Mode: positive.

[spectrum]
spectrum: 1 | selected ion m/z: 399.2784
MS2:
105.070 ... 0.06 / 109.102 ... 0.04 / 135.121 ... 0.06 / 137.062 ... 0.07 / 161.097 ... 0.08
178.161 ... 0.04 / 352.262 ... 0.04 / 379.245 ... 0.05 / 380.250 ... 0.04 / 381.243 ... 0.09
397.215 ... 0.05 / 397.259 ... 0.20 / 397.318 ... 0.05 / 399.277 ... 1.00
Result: By mass alone: 109.102 C8H13+, 105.070 C8H9+. Eluted at 4.6 min.

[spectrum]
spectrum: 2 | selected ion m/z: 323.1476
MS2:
123.042 ... 0.12 "C5H8NaO2+" / 177.089 ... 0.13 "C9H14NaO2+" / 179.069 ... 0.25 / 193.083 ... 0.14 "C9H14NaO3+" / 209.080 ... 0.11 "C9H14NaO4+"
235.130 ... 0.32 "C12H20NaO3+ (C3H4O3 lost)" / 237.112 ... 0.16 "C13H17O4+ (C2H7NaO2 lost)" / 263.160 ... 0.13 / 265.106 ... 1.00 "C12H18NaO5+ (C3H6O lost)" / 267.123 ... 0.17 "C14H19O5+ (CH5NaO lost)"
321.132 ... 0.18 / 321.169 ... 0.18 / 321.201 ... 0.15 / 323.149 ... 0.79 "C15H24NaO6+ (precursor)"
Result: Ion C15H24NaO6+, likely [M+Na]+ of C15H24O6; structure open. This scan alone may not settle the call. Eluted at 11.9 min.

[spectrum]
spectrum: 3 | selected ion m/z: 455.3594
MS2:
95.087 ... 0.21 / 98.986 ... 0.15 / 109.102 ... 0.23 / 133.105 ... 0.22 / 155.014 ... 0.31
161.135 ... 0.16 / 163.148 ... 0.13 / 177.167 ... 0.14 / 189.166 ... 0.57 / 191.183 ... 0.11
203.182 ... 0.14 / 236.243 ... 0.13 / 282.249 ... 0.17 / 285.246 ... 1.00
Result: By mass alone: 163.148 C12H19+, 109.102 C8H13+. Eluted at 6.0 min.

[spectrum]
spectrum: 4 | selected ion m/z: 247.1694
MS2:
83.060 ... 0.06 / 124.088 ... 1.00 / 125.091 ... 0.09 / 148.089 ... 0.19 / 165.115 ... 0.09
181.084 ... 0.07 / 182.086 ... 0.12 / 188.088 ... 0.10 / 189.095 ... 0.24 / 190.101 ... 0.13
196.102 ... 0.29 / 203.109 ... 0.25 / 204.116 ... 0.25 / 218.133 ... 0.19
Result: Tentative composition C16H23O2+. Eluted at 7.9 min.

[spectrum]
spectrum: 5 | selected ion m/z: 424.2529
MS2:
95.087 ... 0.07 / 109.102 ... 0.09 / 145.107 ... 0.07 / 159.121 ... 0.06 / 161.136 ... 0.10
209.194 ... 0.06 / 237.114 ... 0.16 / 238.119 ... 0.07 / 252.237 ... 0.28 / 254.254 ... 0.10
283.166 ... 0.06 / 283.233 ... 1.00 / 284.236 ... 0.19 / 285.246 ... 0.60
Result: Losses from the precursor: C2H8NO4P to 283.233. Formula candidates: C23H38NO4S+, score 0.09. Eluted at 5.7 min.

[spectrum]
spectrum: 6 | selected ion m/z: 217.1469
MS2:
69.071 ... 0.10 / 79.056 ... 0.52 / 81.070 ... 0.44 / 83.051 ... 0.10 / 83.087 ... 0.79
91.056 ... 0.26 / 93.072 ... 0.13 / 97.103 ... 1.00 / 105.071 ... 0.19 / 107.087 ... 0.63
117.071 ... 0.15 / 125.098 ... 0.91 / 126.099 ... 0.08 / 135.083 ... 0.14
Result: By mass alone: 81.070 C6H9+. Eluted at 4.8 min.

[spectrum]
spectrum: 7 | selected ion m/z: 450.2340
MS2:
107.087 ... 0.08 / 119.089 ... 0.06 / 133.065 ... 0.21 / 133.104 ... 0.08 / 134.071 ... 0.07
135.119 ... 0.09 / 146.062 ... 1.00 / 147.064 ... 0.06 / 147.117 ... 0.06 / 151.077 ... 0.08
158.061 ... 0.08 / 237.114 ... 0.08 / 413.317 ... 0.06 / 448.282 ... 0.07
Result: By mass alone: 147.117 C11H15+. Eluted at 5.5 min.

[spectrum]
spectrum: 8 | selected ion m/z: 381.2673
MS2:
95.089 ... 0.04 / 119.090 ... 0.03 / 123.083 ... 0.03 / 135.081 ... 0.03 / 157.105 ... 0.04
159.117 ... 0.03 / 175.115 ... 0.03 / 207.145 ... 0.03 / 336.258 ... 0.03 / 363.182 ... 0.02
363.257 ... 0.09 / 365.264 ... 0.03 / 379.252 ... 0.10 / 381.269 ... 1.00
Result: Losses from the precursor: H2O to 363.257. By mass alone: 159.117 C12H15+, 135.081 C9H11O+. Eluted at 4.8 min.

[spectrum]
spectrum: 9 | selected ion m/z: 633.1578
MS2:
123.041 ... 0.06 "C5H8NaO2+" / 137.060 ... 0.07 "C8H9O2+" / 181.087 ... 0.04 / 195.103 ... 0.03 "C11H15O3+" / 223.097 ... 0.03 "C12H15O4+"
237.111 ... 0.04 "C11H18NaO4+" / 269.141 ... 0.03 / 299.073 ... 0.03 "C11H16NaO8+" / 301.061 ... 0.03 / 329.160 ... 0.03
357.073 ... 0.05 "C20H14NaO5+" / 385.186 ... 0.03 / 631.485 ... 0.03 / 633.157 ... 1.00 "C31H30NaO13+ (precursor)"
Result: Tentative composition C31H30NaO13+. Eluted at 8.9 min.

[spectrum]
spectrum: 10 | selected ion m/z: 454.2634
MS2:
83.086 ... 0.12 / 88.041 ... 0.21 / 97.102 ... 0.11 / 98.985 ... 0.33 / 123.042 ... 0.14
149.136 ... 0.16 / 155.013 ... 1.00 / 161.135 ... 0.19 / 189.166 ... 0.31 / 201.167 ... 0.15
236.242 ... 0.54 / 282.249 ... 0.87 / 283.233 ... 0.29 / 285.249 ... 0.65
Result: By mass alone: 97.102 C7H13+, 83.086 C6H11+. Eluted at 6.0 min.

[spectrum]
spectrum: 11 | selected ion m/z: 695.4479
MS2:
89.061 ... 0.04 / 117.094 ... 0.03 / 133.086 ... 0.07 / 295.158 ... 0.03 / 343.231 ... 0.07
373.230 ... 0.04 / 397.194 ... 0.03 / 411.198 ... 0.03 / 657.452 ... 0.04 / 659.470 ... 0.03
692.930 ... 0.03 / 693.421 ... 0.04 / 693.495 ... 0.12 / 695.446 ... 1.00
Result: Losses from the precursor: HCl to 659.470. By mass alone: 133.086 C6H13O3+. Commonly read as 133.086 (polyethylene glycol unit), though other structures fit. Eluted at 7.2 min.

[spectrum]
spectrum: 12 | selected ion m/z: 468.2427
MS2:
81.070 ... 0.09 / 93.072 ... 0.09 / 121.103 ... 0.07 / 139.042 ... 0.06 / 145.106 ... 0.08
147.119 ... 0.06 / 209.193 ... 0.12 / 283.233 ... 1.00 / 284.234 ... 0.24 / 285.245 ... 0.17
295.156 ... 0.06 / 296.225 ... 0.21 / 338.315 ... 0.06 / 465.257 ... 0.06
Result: By mass alone: 81.070 C6H9+. Eluted at 5.7 min.

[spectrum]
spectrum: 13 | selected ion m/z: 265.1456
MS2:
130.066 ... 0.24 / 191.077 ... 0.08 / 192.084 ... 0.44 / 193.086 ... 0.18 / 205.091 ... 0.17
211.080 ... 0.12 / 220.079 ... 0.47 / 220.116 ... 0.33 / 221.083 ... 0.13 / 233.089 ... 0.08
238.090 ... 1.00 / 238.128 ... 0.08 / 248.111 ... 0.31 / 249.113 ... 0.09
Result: No annotation. Eluted at 4.5 min.

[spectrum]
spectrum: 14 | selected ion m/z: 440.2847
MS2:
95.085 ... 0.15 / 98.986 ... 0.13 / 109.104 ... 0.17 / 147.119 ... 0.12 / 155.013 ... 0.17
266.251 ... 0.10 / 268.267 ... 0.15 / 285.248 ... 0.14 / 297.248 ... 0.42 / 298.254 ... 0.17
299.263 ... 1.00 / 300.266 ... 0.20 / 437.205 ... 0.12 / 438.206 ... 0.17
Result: By mass alone: 95.085 C7H11+. Eluted at 6.0 min.

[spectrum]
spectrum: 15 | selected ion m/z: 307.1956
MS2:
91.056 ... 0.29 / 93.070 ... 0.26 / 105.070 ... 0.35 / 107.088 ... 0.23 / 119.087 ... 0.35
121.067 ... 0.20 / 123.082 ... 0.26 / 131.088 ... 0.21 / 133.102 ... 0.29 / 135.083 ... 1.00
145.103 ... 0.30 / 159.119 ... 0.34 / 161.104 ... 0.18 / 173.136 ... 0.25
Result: By mass alone: 133.102 C10H13+, 105.070 C8H9+, 93.070 C7H9+. Eluted at 4.5 min.

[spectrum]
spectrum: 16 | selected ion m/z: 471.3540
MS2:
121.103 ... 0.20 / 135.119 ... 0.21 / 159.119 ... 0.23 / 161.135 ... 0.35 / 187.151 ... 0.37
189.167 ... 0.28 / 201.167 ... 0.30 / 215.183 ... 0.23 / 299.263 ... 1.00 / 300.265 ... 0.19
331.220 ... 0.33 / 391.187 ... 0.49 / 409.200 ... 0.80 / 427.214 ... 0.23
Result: Not annotated. Eluted at 6.4 min.

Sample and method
Source: Ceratotherium simum simum
Acquired on: maXis
Preparation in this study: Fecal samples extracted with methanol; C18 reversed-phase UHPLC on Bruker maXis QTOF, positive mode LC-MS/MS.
This injection: method: C18 UHPLC, Bruker maXis QTOF, positive mode; material: feces; extract: methanol
Title: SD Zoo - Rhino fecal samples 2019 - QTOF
Keywords: rhino, transition, fecal metabolome
